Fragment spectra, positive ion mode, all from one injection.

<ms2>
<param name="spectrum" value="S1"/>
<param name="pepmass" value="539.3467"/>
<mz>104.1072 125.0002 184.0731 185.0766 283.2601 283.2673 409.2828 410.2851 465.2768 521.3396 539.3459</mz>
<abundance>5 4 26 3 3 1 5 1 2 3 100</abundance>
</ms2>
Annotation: Losses from the precursor: H2O to 521.3396. Low-mass fragments fit 104.1072 C5H14NO+. Often a marker: 104.1072 (choline); isomers are possible. RT 845 s. Collision energy 15.

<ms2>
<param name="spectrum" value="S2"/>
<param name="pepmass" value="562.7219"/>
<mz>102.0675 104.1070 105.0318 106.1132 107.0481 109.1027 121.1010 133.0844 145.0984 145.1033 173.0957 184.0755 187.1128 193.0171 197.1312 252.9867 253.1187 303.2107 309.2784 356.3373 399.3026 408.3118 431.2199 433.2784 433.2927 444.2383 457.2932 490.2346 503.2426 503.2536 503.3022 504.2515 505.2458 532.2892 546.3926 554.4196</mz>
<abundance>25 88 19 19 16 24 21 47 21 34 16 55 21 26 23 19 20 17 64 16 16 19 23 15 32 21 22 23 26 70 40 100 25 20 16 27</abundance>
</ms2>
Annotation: Low-mass fragments fit 121.1010 C9H13+, 104.1070 C5H14NO+. Often a marker: 104.1070 (choline); isomers are possible. The spectrum may be mixed. RT 863 s. Collision energy 15.

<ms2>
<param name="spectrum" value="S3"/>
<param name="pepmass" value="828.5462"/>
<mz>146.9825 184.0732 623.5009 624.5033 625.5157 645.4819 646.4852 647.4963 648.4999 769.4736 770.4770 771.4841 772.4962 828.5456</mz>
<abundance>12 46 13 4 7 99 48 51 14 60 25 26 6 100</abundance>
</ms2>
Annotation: Losses from the precursor: C3H9N to 769.4736. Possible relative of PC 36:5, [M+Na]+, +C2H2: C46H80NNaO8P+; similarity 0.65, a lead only. RT 878 s. Collision energy 15.

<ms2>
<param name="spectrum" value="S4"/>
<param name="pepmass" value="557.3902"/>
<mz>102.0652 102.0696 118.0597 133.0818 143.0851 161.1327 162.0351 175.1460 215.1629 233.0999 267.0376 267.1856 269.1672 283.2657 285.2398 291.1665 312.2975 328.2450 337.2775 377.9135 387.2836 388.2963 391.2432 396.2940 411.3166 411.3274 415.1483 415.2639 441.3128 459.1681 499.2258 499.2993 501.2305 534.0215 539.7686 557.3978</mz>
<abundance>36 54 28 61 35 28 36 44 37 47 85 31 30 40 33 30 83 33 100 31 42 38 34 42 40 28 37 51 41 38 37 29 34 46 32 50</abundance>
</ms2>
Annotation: Low-mass fragments fit 161.1327 C12H17+, 102.0652 C3H8N3O+. The spectrum may be mixed. RT 915 s. Collision energy 15.

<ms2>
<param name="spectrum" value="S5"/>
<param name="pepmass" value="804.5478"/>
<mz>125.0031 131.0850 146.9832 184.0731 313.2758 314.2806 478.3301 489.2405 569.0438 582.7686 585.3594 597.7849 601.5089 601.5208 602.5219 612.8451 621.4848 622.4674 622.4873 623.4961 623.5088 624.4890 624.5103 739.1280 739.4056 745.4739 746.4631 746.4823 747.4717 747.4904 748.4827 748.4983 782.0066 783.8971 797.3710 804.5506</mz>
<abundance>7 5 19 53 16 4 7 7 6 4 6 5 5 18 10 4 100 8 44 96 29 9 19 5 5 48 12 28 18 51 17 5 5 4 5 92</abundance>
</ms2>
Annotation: Tentatively the lipid PC 36:4 (C44H80NO8P, [M+Na]+). This ion alone may not settle the call. Confidence 0.69. RT 948 s. Collision energy 15.
Annotated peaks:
- 804.5506 = C44H80NNaO8P+ (precursor)
- 747.4904 = C41H73NaO8P+ loss of C3H7N
- 746.4823 = C41H72NaO8P+•
- 745.4739 = C41H71NaO8P+ loss of C3H9N
- 585.3594 = C31H54O8P+
- 489.2405 = C25H39NaO6P+
- 313.2758 = C19H37O3+
- 131.0850 = C10H11+

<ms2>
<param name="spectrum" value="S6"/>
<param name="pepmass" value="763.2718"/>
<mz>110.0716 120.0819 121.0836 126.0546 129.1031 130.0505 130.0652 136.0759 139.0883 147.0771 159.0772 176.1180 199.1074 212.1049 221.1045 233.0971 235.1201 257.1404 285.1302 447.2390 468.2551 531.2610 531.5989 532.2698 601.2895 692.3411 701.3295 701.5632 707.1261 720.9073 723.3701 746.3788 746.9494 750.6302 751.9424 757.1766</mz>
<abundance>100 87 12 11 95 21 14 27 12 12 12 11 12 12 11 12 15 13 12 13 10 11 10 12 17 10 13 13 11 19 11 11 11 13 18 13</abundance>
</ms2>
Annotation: Low-mass fragments fit 130.0652 C9H8N+, 130.0505 C5H8NO3+, 129.1031 C6H13N2O+, 120.0819 C8H10N+. Often a marker: 120.0819 (phenylalanine immonium); isomers are possible. The spectrum may be mixed. RT 954 s. Collision energy 15.

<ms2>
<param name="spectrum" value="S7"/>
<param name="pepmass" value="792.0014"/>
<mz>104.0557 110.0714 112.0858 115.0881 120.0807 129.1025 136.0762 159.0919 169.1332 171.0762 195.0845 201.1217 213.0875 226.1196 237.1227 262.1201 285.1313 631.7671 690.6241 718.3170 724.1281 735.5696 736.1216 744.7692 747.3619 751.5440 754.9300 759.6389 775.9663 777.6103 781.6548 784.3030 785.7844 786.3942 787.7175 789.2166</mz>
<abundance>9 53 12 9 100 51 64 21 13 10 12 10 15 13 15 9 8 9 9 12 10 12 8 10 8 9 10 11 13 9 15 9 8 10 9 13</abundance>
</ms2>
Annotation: Low-mass fragments fit 171.0762 C7H11N2O3+, 159.0919 C10H11N2+, 120.0807 C8H10N+. Often a marker: 159.0919 (tryptophan immonium), 120.0807 (phenylalanine immonium); isomers are possible. The spectrum may be mixed. RT 956 s. Collision energy 15.

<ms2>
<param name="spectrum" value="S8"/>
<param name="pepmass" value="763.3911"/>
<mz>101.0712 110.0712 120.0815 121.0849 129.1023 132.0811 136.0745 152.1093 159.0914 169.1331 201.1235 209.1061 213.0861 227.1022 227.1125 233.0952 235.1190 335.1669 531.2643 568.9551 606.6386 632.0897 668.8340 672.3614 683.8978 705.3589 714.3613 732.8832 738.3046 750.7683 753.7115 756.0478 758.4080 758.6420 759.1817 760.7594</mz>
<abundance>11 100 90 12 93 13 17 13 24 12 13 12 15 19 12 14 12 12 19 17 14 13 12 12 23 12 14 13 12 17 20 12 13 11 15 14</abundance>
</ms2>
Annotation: Low-mass fragments fit 159.0914 C10H11N2+, 132.0811 C9H10N+, 120.0815 C8H10N+, 101.0712 C4H9N2O+. Often a marker: 159.0914 (tryptophan immonium), 120.0815 (phenylalanine immonium); isomers are possible. The spectrum may be mixed. RT 957 s. Collision energy 15.

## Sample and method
Acquired on: Waters SYNAPT G2-S
